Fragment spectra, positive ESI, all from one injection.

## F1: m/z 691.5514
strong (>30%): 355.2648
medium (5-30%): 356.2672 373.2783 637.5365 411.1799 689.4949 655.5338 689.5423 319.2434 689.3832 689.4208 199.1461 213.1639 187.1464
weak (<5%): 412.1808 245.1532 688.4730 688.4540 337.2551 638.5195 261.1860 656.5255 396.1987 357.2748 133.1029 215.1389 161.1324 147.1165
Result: Tentative composition C42H75O7+. A better scan would help confirm this. Elutes at 687 s.

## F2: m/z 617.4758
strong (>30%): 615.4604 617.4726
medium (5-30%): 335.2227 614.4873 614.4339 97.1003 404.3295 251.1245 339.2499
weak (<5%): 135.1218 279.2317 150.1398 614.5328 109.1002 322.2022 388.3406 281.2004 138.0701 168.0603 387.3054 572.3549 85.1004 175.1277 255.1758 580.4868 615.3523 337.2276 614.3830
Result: Tentative composition C36H66NaO6+. Elutes at 687 s.

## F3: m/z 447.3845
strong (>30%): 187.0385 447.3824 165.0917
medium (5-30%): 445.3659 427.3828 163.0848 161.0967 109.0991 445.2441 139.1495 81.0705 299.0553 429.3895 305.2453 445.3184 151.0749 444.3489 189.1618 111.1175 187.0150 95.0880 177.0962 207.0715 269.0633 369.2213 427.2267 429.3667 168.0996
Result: Tentative composition C29H51O3+. Elutes at 687 s.

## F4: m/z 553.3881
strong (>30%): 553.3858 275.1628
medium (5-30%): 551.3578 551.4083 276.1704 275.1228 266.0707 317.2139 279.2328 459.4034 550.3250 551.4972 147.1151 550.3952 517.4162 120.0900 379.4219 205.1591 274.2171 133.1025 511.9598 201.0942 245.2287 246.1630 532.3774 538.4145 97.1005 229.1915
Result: Tentative composition C35H53O5+. Elutes at 688 s.

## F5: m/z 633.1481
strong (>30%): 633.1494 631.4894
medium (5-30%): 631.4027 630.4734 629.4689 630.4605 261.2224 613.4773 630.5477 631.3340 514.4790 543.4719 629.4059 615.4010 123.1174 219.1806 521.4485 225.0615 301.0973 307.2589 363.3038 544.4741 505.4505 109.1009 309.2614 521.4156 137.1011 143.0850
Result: By mass alone: 143.0850 C11H11+, 123.1174 C9H15+, 109.1009 C8H13+. Elutes at 688 s.

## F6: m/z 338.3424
strong (>30%): 338.3421 [precursor]
medium (5-30%): 321.3156 [C22H41O+ (loss of NH3)]
weak (<5%): 111.1171 [C8H15+] 97.1005 [C7H13+] 114.0912 [C6H12NO+] 212.2010 [C13H26NO+] 95.0860 [C7H11+] 135.1184 303.3102 184.1692 [C11H22NO+] 83.0842 125.1337 322.3210 156.1386 [C9H18NO+] 128.1086 121.1018 [C9H13+] 100.0741 142.1205 265.2509 254.2504 251.2359 [C17H31O+ (loss of C5H13N)] 93.0701 [C7H9+] 170.1591 282.2829 195.1762 123.1150 149.1317 [C11H17+] 219.2104
Result: Likely the lipid FA 22:1 amide (C22H43NO, [M+H]+). Elutes at 689 s.

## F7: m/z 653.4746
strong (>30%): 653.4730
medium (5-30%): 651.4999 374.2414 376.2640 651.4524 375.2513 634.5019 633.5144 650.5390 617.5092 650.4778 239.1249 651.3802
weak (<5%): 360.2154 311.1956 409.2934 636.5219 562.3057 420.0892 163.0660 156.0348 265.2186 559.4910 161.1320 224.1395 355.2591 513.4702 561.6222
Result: By mass alone: 161.1320 C12H17+. Elutes at 689 s.

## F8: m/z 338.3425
strong (>30%): 338.3426 [precursor]
medium (5-30%): 321.3159 [C22H41O+ (loss of NH3)]
weak (<5%): 97.1010 [C7H13+] 303.3063 322.3202 198.1862 83.0852 [C6H11+] 95.0857 [C7H11+] 135.1153 121.1029 81.0717 149.1323 [C11H17+] 111.1165 [C8H15+] 128.1089 114.0901 123.1159 [C9H15+] 100.0761 [C5H10NO+] 125.1340 139.1144 163.1477 [C12H19+] 254.2475 [C16H32NO+ (loss of C6H12)] 170.1567 212.2054 296.3334 109.1035 142.1241 153.1278 [C10H17O+] 156.1373 [C9H18NO+]
Result: A weak lead: FA 22:1 amide, C22H43NO, [M+H]+. Elutes at 691 s.

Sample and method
Sample origin: Mus musculus
Mass spectrometer: maXis
Study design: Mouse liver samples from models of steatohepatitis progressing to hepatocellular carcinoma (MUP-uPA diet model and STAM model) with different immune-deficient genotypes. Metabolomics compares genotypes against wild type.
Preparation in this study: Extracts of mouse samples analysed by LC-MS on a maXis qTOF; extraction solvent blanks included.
Sample: genotype: Cd8a knockout; model: STAM
Title: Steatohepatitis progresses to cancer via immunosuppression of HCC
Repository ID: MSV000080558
